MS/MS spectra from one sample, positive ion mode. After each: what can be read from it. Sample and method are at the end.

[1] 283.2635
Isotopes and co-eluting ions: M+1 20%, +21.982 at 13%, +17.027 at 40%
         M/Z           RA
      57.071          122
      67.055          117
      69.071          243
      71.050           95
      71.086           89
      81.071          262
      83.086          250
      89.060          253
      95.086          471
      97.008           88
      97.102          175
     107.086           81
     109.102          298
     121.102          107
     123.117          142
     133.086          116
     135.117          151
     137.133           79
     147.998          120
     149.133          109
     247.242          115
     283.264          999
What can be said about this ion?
Ion C18H35O2+, likely [M+H]+ of C18H34O2; structure open. Retention time: 1235 s. CE 27.5.
Assigned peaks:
- m/z 57.071 C4H9+
- m/z 67.055 C5H7+
- m/z 69.071 C5H9+
- m/z 71.050 C4H7O+
- m/z 71.086 C5H11+
- m/z 81.071 C6H9+
- m/z 83.086 C6H11+
- m/z 95.086 C7H11+
- m/z 97.102 C7H13+
- m/z 107.086 C8H11+
- m/z 109.102 C8H13+
- m/z 121.102 C9H13+
- m/z 123.117 C9H15+
- m/z 135.117 C10H15+
- m/z 137.133 C10H17+
- m/z 149.133 C11H17+
- m/z 247.242 C18H31+ (loss of 2 H2O)
- m/z 283.264 C18H35O2+ precursor

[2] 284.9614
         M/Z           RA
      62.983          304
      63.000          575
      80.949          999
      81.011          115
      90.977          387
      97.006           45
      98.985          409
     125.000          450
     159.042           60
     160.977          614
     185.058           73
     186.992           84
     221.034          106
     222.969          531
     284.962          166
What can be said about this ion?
Tris(2-chloroethyl) phosphate, O=P(OCCCl)(OCCCl)OCCCl; C6H12Cl3O4P, [M+H]+. No standard was run. The spectrum may be mixed. Retention time: 1233 s. CE 27.5.

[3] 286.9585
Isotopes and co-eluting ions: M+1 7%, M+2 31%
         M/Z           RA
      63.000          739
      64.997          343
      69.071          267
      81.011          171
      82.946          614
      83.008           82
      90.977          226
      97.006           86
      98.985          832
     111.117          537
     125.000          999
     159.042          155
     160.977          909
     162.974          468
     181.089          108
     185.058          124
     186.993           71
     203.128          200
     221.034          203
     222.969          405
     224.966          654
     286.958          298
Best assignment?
Tris(2-chloroethyl) phosphate, O=P(OCCCl)(OCCCl)OCCCl; C6H12Cl3O4P, [M+H]+. No standard was run. The selected precursor is its M+2 isotope peak. Retention time: 1230 s. CE 27.5.

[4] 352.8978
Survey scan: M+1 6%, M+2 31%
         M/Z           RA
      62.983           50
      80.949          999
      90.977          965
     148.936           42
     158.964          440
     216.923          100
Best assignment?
Likely inorganic or metal-containing ion. Retention time: 1227 s. CE 27.5.

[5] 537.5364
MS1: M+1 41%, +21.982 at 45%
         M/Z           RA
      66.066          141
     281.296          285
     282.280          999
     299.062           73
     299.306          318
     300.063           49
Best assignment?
Ion C34H69N2O2+, likely [M+H]+ of C34H68N2O2; structure open. The call may need more than this one scan. Retention time: 1233 s. CE 27.5.
Ranked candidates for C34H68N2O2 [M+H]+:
- N-[2-(hexadecanoylamino)ethyl]hexadecanamide, CCCCCCCCCCCCCCCC(=O)NCCNC(=O)CCCCCCCCCCCCCCC 0.48
- something else 0.52
Assigned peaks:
- m/z 281.296 C18H37N2+
- m/z 282.280 C18H36NO+
- m/z 299.306 C18H39N2O+

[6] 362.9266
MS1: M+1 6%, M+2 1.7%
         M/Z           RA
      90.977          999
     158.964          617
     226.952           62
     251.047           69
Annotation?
Likely salt cluster ion: C5H5O10Na6+. Retention time: 1232 s. CE 27.5.

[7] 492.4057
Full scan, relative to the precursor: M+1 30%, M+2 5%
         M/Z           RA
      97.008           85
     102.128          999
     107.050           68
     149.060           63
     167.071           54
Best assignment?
Tentative composition C30H54NO4+. The call may need more than this one scan. Retention time: 1226 s. CE 27.5.
Assigned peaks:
- m/z 102.128 C6H16N+
- m/z 107.050 C7H7O+
- m/z 149.060 C9H9O2+
- m/z 167.071 C9H11O3+

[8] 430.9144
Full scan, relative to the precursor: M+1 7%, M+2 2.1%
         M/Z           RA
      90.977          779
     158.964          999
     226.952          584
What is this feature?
Likely salt cluster ion: C6H6O12Na7+. Retention time: 1227 s. CE 27.5.

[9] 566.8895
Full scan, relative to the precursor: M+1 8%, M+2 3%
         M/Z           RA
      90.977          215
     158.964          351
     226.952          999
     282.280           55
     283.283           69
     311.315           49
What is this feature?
Likely salt cluster ion: C8O8F12Na5+. Retention time: 1227 s. CE 27.5.

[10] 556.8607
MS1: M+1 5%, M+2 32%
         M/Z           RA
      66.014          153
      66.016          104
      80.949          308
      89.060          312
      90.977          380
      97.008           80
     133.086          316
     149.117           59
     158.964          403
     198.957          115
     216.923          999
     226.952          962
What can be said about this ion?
Likely inorganic or metal-containing ion. Retention time: 1235 s. CE 27.5.

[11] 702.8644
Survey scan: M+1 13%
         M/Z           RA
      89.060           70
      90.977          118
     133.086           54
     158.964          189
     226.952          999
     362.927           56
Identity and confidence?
Low-mass fragments fit 133.086 C6H13O3+, 89.060 C4H9O2+. No confident formula. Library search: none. Retention time: 1231 s. CE 27.5.

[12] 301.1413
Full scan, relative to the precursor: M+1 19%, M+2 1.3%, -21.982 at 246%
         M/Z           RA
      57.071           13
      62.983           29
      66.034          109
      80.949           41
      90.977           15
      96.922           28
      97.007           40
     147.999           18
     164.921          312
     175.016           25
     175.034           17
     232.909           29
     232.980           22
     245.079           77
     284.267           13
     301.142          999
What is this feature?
Tentative composition C16H22NaO4+. A better scan would help confirm this. Retention time: 1232 s. CE 27.5.

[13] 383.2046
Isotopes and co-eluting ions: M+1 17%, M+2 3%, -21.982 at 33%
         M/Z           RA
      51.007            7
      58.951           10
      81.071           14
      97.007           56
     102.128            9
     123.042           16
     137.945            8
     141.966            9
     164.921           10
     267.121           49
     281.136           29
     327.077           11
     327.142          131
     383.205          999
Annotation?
[M+Na]+ of C18H32O7; best candidate, uncertain: Tributyl citrate, CCCCOC(=O)CC(O)(CC(=O)OCCCC)C(=O)OCCCC. Retention time: 1229 s. CE 27.5.
Ranked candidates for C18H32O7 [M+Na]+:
- Tributyl citrate, CCCCOC(=O)CC(O)(CC(=O)OCCCC)C(=O)OCCCC 0.57
- tris(2-methylpropyl) 2-hydroxypropane-1,2,3-tricarboxylate, CC(C)COC(=O)CC(O)(CC(=O)OCC(C)C)C(=O)OCC(C)C 0.07
- something else 0.36
Assigned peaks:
- m/z 81.071 C6H9+
- m/z 123.042 C5H8NaO2+
- m/z 267.121 C12H20NaO5+
- m/z 281.136 C13H22NaO5+
- m/z 327.142 C14H24NaO7+ (loss of C4H8)
- m/z 383.205 C18H32NaO7+ precursor

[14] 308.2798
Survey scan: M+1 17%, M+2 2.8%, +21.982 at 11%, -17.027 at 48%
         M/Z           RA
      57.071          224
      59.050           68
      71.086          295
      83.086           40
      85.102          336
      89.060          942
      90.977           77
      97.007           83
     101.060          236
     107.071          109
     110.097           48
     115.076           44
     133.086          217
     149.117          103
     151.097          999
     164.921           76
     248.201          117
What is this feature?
[M+NH4]+ of C16H34O4; a weak lead is 2-[2-(2-decoxyethoxy)ethoxy]ethanol, CCCCCCCCCCOCCOCCOCCO or something close to it. Likely class: Organooxygen compounds. Retention time: 1234 s. CE 27.5.
Ranked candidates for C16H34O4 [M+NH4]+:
- 2-[2-(2-decoxyethoxy)ethoxy]ethanol, CCCCCCCCCCOCCOCCOCCO 0.39
- 2-[2-(2-decan-2-yloxyethoxy)ethoxy]ethanol, CCCCCCCCC(C)OCCOCCOCCO 0.18
- something else 0.43
Assigned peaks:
- m/z 57.071 C4H9+
- m/z 59.050 C3H7O+
- m/z 71.086 C5H11+
- m/z 83.086 C6H11+
- m/z 85.102 C6H13+
- m/z 101.060 C5H9O2+
- m/z 107.071 C4H11O3+
- m/z 115.076 C6H11O2+
- m/z 149.117 C7H17O3+
- m/z 151.097 C6H15O4+

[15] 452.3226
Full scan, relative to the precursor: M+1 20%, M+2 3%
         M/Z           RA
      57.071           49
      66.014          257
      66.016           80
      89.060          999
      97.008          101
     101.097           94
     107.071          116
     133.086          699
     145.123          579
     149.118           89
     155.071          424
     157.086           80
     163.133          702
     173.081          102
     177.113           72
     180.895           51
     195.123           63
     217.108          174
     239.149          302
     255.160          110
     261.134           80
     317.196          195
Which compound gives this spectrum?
Likely Bis[2-(2-butoxyethoxy)ethyl] hexandioate, CCCCOCCOCCOC(=O)CCCCC(=O)OCCOCCOCCCC (C22H42O8, [M+NH4]+). Retention time: 1225 s. CE 27.5.
Ranked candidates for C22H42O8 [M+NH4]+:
- Bis[2-(2-butoxyethoxy)ethyl] hexandioate, CCCCOCCOCCOC(=O)CCCCC(=O)OCCOCCOCCCC 0.71
- something else 0.29
Assigned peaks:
- m/z 57.071 C4H9+
- m/z 89.060 C4H9O2+
- m/z 101.097 C6H13O+
- m/z 107.071 C4H11O3+
- m/z 133.086 C6H13O3+
- m/z 145.123 C8H17O2+
- m/z 149.118 C7H17O3+
- m/z 155.071 C8H11O3+
- m/z 157.086 C8H13O3+
- m/z 163.133 C8H19O3+
- m/z 173.081 C8H13O4+
- m/z 177.113 C8H17O4+
- m/z 195.123 C8H19O5+
- m/z 217.108 C10H17O5+
- m/z 239.149 C10H23O6+

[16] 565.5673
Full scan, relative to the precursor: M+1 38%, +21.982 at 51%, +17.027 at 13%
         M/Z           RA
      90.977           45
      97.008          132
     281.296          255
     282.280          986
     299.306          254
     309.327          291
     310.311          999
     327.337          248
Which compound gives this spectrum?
Likely N-[2-(hexadecanoylamino)ethyl]octadecanamide, CCCCCCCCCCCCCCCCCC(=O)NCCNC(=O)CCCCCCCCCCCCCCC or a close isomer (C36H72N2O2, [M+H]+). Likely class: Fatty Acyls. Retention time: 1226 s. CE 27.5.
Ranked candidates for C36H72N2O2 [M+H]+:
- N-[2-(hexadecanoylamino)ethyl]octadecanamide, CCCCCCCCCCCCCCCCCC(=O)NCCNC(=O)CCCCCCCCCCCCCCC 0.73
- something else 0.27
Assigned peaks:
- m/z 281.296 C18H37N2+
- m/z 282.280 C18H36NO+
- m/z 299.306 C18H39N2O+
- m/z 309.327 C20H41N2+
- m/z 310.311 C20H40NO+
- m/z 327.337 C20H43N2O+

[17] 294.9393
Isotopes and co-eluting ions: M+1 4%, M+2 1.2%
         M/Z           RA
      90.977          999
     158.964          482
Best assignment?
Likely inorganic or metal-containing ion. Retention time: 1229 s. CE 27.5.

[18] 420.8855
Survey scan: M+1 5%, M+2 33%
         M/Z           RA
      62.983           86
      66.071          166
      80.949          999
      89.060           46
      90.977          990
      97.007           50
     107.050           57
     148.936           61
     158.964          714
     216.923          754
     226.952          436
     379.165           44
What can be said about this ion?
Likely inorganic or metal-containing ion. Retention time: 1227 s. CE 27.5.

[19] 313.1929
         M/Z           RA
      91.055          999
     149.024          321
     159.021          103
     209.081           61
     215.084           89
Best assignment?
Low-mass fragments fit 91.055 C7H7+. Possible markers: 91.055 (benzyl or tropylium). Tentative formulas, best first: C17H30O3P+ (64% of fragment height). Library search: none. The spectrum may be mixed. Retention time: 1222 s. CE 27.5.

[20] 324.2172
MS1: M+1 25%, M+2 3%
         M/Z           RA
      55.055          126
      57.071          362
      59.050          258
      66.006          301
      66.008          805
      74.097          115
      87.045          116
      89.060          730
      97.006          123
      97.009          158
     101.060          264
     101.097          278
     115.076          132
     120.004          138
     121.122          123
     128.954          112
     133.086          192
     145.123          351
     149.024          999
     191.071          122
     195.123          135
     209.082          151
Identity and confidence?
Tentative composition C18H30NO4+. Retention time: 1234 s. CE 27.5.
Assigned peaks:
- m/z 55.055 C4H7+
- m/z 57.071 C4H9+
- m/z 59.050 C3H7O+
- m/z 87.045 C4H7O2+
- m/z 101.060 C5H9O2+
- m/z 101.097 C6H13O+
- m/z 115.076 C6H11O2+
- m/z 145.123 C8H17O2+
- m/z 149.024 C8H5O3+
- m/z 209.082 C11H13O4+

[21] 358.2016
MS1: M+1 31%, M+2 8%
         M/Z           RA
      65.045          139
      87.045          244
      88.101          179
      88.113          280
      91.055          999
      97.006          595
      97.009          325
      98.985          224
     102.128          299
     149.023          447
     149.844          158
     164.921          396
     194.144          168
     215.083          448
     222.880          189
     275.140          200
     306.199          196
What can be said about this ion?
Tentative composition C21H28NO4+. A better scan would help confirm this. Retention time: 1236 s. CE 27.5.

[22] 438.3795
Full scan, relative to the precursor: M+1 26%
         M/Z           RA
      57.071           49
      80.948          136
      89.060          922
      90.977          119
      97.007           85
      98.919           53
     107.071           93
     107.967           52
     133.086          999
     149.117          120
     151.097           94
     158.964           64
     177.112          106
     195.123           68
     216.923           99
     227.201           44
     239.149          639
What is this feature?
Ion C23H52NO6+, likely [M+NH4]+ of C23H48O6; structure open. Likely class: Organooxygen compounds. Retention time: 1222 s. CE 27.5.
Ranked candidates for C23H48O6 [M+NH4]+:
- 2-[2-[2-[2-(2-tridecoxyethoxy)ethoxy]ethoxy]ethoxy]ethanol, CCCCCCCCCCCCCOCCOCCOCCOCCOCCO 0.13
- CCCCCCCCCCCC(C)OCCOCCOCCOCCOCCO (in silico) 0.08
- CCCCCCCC(CCCCC)OCCOCCOCCOCCOCCO 0.03
- something else 0.76
Assigned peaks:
- m/z 57.071 C4H9+
- m/z 107.071 C4H11O3+
- m/z 149.117 C7H17O3+
- m/z 151.097 C6H15O4+
- m/z 195.123 C8H19O5+
- m/z 227.201 C14H27O2+
- m/z 239.149 C10H23O6+

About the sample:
Source: Homo sapiens
Acquired on: Thermo Q Exactive Orbitrap
Material: Adipocyte spheroids
Treatment: adipogenic differentiation cocktail
Strain: TERT-hWA
Time: day 0
Method: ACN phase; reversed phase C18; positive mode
Extract: ACN phase
Project: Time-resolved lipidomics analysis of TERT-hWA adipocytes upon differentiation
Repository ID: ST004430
